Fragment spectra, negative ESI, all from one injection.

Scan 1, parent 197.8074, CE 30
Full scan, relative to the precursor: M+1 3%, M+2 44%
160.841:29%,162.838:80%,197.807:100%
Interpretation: Likely inorganic or metal-containing ion. A better scan would help confirm this. Estimated probability 0.78. Retention 1.2 min.

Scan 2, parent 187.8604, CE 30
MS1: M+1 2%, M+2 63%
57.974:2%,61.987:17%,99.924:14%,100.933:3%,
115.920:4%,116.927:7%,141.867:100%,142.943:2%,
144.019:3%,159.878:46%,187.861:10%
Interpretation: Likely inorganic or metal-containing ion. Estimated probability 0.80. Retention 1.2 min.

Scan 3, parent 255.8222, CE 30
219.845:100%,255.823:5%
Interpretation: Likely inorganic or metal-containing ion. A better scan would help confirm this. Estimated probability 0.78. Retention 1.1 min.

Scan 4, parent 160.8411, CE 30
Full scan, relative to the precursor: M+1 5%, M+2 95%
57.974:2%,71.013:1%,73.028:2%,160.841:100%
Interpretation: Likely inorganic or metal-containing ion. A better scan would help confirm this. Estimated probability 0.78. Retention 1.2 min.

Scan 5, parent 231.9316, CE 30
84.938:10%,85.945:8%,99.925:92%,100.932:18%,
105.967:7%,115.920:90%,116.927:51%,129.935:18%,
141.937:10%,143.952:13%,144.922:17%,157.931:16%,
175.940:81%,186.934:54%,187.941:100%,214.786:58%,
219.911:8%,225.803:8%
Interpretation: Likely inorganic or metal-containing ion. Estimated probability 0.80. Retention 1.2 min.

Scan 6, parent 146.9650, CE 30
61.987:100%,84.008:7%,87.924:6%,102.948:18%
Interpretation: Likely inorganic or metal-containing ion. A better scan would help confirm this. Estimated probability 0.78. The spectrum may be mixed. Retention 1.1 min.

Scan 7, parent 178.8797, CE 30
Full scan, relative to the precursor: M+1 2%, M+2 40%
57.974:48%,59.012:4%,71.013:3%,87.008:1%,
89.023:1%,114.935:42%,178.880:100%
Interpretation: Likely inorganic or metal-containing ion. Estimated probability 0.80. Retention 1.1 min.

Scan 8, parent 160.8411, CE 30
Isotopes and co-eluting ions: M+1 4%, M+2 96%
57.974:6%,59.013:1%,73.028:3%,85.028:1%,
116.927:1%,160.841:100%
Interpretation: Likely inorganic or metal-containing ion. A better scan would help confirm this. Estimated probability 0.78. Retention 1.1 min.

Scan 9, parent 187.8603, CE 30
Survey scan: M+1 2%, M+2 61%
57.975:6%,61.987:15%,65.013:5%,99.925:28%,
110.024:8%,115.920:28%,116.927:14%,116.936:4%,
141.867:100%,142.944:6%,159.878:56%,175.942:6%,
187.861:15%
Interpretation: Likely inorganic or metal-containing ion. Estimated probability 0.80. Retention 1.2 min.

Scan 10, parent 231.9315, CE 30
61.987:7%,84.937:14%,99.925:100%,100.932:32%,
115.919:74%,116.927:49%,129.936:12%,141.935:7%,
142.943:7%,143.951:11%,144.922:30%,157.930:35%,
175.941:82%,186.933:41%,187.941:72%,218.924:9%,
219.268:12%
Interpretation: Likely inorganic or metal-containing ion. Estimated probability 0.80. Retention 1.1 min.

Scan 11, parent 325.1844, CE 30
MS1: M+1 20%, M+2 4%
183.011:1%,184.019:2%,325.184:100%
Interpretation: [M-H]- of C18H30O3S; a weak lead is 4-dodecan-2-ylbenzenesulfonic acid, CCCCCCCCCCC(C)c1ccc(S(=O)(=O)O)cc1 or something close to it. Estimated probability 0.52. Retention 1.3 min.
Chance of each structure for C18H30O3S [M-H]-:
- 4-dodecan-2-ylbenzenesulfonic acid, CCCCCCCCCCC(C)c1ccc(S(=O)(=O)O)cc1: 0.38
- 4-dodecan-3-ylbenzenesulfonic acid, CCCCCCCCCC(CC)c1ccc(S(=O)(=O)O)cc1: 0.10
- none of these: 0.52

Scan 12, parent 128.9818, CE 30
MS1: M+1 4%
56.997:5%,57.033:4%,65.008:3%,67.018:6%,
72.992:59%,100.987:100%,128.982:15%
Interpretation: Mass differences fit CO to 100.987. Fragment formulas: 100.987 C3HO4-, 72.992 C2HO3-, 56.997 C2HO2-. Ion C4HO5-, likely [M-H]- of C4H2O5; structure open. Estimated probability 0.76. Retention 1.3 min.

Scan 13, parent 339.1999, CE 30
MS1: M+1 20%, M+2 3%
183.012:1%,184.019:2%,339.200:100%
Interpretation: Ion C19H31O3S-, likely [M-H]- of C19H32O3S; structure open. Estimated probability 0.87. Retention 1.2 min.

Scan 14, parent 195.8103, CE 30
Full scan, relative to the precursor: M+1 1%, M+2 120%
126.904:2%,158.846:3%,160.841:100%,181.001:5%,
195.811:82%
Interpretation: Likely inorganic or metal-containing ion. A better scan would help confirm this. Estimated probability 0.78. Retention 1.1 min.

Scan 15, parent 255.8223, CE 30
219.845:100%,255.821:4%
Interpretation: Likely inorganic or metal-containing ion. A better scan would help confirm this. Estimated probability 0.78. Retention 1.2 min.

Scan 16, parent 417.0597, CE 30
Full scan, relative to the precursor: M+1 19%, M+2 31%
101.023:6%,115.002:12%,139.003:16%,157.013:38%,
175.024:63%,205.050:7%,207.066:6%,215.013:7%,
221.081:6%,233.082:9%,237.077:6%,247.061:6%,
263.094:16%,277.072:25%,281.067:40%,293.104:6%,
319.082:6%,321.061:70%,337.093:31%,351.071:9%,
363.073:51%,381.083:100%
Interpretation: Composition C17H18ClO10-; not identified further. Another ion of the same compound would help confirm this. Retention 1.3 min.

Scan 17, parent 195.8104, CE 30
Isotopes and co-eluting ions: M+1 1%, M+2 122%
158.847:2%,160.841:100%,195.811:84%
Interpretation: Likely inorganic or metal-containing ion. Estimated probability 0.80. Retention 1.2 min.

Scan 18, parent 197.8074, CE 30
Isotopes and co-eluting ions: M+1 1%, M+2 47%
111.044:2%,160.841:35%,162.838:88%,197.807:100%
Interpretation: Likely inorganic or metal-containing ion. A better scan would help confirm this. Estimated probability 0.78. Retention 1.3 min.

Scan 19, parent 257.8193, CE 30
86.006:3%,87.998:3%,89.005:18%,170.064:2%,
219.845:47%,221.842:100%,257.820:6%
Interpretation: Likely inorganic or metal-containing ion. Estimated probability 0.80. Retention 1.2 min.

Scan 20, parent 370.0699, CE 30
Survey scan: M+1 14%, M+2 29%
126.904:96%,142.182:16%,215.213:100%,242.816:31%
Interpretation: Best ion formula, uncertain: C16H17ClNO7-. Another ion of the same compound would help confirm this. Some main peaks are unassigned, so the spectrum may be mixed. Retention 1.2 min.

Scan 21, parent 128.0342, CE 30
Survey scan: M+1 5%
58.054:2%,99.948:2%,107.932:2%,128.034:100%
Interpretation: Composition C5H6NO3-; not identified further. A better scan would help confirm this. Retention 1.1 min.

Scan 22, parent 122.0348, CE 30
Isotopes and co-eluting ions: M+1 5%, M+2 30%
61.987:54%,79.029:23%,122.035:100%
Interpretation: Mass differences fit HNCO to 79.029. Best ion formula, uncertain: C5H4N3O-. Retention 1.3 min.

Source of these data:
Source: Arabidopsis thaliana
Instrument: Thermo Q Exactive HF hybrid Orbitrap
Method: HILIC amide, negative mode
Material: plant tissue
Dataset: Arabidopsis Nit1 knockout metabolomics
